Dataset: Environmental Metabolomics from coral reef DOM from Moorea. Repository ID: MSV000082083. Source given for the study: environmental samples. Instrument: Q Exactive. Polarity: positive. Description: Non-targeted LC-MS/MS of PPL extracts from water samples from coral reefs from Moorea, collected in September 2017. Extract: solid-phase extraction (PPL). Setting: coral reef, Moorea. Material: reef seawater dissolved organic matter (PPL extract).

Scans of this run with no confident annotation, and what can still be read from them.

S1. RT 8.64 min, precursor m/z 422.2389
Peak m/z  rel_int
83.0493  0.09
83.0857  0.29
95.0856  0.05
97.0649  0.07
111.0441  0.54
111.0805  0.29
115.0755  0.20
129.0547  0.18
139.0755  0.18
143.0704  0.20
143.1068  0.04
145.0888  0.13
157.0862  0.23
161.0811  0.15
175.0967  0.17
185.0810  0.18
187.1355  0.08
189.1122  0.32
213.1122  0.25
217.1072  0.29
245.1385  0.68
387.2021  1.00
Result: By mass alone: 111.0805 C7H11O+, 111.0441 C6H7O2+, 83.0857 C6H11+. Formula: undetermined. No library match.

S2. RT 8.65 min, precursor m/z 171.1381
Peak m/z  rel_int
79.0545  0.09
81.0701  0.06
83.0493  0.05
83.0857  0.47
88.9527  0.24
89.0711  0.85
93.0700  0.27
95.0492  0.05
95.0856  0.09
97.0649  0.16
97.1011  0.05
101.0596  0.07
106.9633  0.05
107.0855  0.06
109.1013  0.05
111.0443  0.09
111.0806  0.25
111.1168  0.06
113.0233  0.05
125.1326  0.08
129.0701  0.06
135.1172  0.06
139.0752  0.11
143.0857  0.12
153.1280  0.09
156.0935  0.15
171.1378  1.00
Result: By mass alone: 111.0806 C7H11O+, 97.0649 C6H9O+, 83.0857 C6H11+. Formula: undetermined. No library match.

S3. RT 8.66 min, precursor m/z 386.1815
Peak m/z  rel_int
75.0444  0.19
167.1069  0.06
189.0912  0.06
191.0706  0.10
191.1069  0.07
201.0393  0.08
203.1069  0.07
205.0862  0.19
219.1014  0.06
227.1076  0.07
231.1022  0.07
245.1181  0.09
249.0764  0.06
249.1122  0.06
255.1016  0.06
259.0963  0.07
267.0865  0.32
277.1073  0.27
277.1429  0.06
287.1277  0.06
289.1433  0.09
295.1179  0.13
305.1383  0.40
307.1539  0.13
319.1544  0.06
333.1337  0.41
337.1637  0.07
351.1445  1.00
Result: By mass alone: 167.1069 C10H15O2+, 75.0444 C3H7O2+. Formula: undetermined. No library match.

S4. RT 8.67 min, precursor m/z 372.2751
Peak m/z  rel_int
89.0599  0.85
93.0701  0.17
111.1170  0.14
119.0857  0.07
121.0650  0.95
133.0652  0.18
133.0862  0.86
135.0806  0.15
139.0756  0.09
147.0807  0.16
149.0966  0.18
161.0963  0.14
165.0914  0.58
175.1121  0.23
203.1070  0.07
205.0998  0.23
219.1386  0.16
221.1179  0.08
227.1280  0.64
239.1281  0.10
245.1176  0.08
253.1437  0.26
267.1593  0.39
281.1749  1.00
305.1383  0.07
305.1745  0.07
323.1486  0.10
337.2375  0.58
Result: By mass alone: 133.0862 C6H13O3+, 121.0650 C8H9O+, 89.0599 C4H9O2+. Commonly read as 133.0862 (polyethylene glycol unit), 89.0599 (polyethylene glycol unit), though other structures fit. Formula: undetermined. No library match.

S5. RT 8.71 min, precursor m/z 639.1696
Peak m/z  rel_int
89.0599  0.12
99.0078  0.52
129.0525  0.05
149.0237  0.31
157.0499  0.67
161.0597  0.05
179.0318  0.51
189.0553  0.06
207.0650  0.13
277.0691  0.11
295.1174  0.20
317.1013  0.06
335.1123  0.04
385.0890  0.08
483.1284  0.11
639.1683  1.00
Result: By mass alone: 157.0499 C7H9O4+, 99.0078 C4H3O3+, 89.0599 C4H9O2+. Commonly read as 89.0599 (polyethylene glycol unit), though other structures fit. Formula: undetermined. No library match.

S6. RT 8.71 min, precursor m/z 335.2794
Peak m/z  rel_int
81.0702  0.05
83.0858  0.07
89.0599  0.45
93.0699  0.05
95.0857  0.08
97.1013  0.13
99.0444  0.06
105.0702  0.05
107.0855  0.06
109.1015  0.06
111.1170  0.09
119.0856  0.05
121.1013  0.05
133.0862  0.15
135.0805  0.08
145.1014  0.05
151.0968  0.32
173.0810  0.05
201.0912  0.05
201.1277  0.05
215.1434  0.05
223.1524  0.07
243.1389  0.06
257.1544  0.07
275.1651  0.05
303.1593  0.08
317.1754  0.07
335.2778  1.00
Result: By mass alone: 151.0968 C6H15O4+, 133.0862 C6H13O3+, 89.0599 C4H9O2+. Commonly read as 133.0862 (polyethylene glycol unit), 89.0599 (polyethylene glycol unit), though other structures fit. Formula: undetermined. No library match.

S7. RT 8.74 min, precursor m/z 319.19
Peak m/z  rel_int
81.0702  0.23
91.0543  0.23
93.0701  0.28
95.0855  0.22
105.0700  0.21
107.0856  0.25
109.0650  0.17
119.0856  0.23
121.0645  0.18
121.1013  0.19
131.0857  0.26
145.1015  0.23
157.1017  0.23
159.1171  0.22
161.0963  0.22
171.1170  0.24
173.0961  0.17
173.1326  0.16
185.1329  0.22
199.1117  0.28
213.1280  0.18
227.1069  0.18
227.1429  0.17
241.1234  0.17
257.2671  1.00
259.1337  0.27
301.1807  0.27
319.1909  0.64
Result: By mass alone: 131.0857 C10H11+, 107.0856 C8H11+, 93.0701 C7H9+. Formula: undetermined. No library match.

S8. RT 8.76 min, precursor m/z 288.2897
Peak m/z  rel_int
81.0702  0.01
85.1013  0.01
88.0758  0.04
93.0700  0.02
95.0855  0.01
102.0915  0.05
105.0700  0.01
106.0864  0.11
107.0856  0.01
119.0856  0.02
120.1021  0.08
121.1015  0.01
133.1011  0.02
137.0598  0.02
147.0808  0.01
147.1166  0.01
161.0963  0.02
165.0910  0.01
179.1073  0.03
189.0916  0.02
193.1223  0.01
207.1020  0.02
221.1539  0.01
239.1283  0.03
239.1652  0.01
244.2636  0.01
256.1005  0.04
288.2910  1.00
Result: By mass alone: 120.1021 C5H14NO2+, 106.0864 C4H12NO2+, 102.0915 C5H12NO+. Formula: undetermined. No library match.

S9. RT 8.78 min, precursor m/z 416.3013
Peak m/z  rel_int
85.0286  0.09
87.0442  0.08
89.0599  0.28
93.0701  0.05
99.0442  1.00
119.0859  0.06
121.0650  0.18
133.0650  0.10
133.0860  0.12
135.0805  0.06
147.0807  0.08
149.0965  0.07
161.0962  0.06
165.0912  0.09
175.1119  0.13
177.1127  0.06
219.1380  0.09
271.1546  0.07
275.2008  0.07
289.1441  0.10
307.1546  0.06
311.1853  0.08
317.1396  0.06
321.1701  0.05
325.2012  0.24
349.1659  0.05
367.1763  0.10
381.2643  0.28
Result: By mass alone: 121.0650 C8H9O+, 99.0442 C5H7O2+, 89.0599 C4H9O2+. Commonly read as 89.0599 (polyethylene glycol unit), though other structures fit. Formula: undetermined. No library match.

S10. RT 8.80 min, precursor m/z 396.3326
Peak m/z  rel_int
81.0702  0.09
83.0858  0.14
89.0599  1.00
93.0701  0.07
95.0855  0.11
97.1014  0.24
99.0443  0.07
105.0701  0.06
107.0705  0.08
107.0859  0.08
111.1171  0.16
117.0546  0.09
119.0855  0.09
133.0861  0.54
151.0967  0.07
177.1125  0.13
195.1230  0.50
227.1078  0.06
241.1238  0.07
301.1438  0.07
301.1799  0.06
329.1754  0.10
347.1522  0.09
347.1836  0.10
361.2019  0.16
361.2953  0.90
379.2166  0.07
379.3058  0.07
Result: By mass alone: 133.0861 C6H13O3+, 97.1014 C7H13+, 89.0599 C4H9O2+. Commonly read as 133.0861 (polyethylene glycol unit), 89.0599 (polyethylene glycol unit), though other structures fit. Formula: undetermined. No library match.

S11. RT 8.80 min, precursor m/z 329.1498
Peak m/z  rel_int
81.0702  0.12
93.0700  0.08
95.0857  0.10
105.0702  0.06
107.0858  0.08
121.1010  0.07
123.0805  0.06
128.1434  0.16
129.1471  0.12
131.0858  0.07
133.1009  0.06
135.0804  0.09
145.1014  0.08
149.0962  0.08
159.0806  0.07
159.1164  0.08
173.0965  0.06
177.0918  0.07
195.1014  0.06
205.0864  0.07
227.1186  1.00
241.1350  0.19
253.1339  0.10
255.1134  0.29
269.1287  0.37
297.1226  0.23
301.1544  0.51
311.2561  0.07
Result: By mass alone: 128.1434 C8H18N+, 95.0857 C7H11+, 81.0702 C6H9+. Formula: undetermined. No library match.

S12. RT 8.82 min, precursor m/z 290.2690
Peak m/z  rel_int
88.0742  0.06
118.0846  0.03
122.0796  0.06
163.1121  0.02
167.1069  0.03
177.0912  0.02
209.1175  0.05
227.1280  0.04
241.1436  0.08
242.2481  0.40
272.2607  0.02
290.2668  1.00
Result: Formula: undetermined. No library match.

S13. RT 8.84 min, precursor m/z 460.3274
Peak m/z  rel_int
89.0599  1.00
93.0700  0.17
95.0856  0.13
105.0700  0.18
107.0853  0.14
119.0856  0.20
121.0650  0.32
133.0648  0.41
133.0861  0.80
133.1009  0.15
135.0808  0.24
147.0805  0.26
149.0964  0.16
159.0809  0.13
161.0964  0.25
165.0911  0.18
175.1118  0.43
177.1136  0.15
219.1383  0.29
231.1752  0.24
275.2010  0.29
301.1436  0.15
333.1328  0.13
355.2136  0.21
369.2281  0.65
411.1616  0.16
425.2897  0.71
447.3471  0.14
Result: By mass alone: 133.0861 C6H13O3+, 121.0650 C8H9O+, 89.0599 C4H9O2+. Commonly read as 133.0861 (polyethylene glycol unit), 89.0599 (polyethylene glycol unit), though other structures fit. Formula: undetermined. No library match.

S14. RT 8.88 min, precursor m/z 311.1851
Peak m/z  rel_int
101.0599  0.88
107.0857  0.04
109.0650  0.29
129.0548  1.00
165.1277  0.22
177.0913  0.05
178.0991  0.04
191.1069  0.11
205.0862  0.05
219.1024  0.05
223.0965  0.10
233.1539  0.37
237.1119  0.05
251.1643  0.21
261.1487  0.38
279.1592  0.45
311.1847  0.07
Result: By mass alone: 129.0548 C6H9O3+, 109.0650 C7H9O+, 101.0599 C5H9O2+. Formula: undetermined. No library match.

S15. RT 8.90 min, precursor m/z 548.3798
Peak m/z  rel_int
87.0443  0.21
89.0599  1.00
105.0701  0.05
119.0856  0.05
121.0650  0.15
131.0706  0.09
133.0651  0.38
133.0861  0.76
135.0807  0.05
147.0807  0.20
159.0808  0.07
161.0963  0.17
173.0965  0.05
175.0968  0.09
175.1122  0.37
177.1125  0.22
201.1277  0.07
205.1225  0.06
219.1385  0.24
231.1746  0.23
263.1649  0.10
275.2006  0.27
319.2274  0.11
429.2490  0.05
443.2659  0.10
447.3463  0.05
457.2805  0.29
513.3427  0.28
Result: By mass alone: 133.0861 C6H13O3+, 89.0599 C4H9O2+, 87.0443 C4H7O2+. Commonly read as 133.0861 (polyethylene glycol unit), 89.0599 (polyethylene glycol unit), though other structures fit. Formula: undetermined. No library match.

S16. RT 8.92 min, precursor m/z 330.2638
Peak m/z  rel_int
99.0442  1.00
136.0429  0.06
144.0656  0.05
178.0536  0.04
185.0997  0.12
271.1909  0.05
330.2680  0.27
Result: By mass alone: 144.0656 C6H10NO3+, 99.0442 C5H7O2+. Formula: undetermined. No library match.

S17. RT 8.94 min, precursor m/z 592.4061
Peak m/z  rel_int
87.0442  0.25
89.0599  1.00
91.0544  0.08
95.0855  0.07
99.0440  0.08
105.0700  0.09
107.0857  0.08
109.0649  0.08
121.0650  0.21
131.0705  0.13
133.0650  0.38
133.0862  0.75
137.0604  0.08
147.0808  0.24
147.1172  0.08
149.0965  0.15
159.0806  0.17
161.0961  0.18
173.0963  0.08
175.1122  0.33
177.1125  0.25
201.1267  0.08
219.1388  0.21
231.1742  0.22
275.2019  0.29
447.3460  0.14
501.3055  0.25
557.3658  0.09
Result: By mass alone: 133.0862 C6H13O3+, 89.0599 C4H9O2+, 87.0442 C4H7O2+. Commonly read as 133.0862 (polyethylene glycol unit), 89.0599 (polyethylene glycol unit), though other structures fit. Formula: undetermined. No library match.

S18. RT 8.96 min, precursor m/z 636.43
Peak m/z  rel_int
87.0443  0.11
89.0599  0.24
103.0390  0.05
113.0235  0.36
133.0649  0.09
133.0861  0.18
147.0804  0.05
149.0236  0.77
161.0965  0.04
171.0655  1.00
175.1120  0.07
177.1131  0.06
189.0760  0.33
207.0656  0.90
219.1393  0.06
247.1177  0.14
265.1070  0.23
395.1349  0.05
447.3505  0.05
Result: By mass alone: 171.0655 C8H11O4+, 113.0235 C5H5O3+, 89.0599 C4H9O2+. Commonly read as 89.0599 (polyethylene glycol unit), though other structures fit. Formula: undetermined. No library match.

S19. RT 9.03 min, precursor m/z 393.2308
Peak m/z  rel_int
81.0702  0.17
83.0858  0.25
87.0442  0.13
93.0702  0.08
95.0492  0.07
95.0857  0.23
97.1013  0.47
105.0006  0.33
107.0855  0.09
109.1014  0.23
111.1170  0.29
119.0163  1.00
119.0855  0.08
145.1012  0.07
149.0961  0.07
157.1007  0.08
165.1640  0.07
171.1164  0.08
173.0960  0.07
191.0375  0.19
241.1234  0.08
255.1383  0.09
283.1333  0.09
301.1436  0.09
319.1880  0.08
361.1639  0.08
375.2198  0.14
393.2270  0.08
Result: By mass alone: 111.1170 C8H15+, 97.1013 C7H13+, 83.0858 C6H11+. Formula: undetermined. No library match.
